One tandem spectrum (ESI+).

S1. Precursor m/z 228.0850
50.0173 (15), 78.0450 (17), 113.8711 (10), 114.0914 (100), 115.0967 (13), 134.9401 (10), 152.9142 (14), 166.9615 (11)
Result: Best ion formula, uncertain: C9H11N5NaO+. Another ion of the same compound would help confirm this. tR 2.7 min.

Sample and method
Mass spectrometer: maXis
Study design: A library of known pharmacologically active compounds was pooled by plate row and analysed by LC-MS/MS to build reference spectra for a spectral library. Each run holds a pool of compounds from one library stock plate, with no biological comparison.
Dose: 10 µM
Extract: methanol
Run type: standard
Project: NIH Pharmacologically Active Library
MassIVE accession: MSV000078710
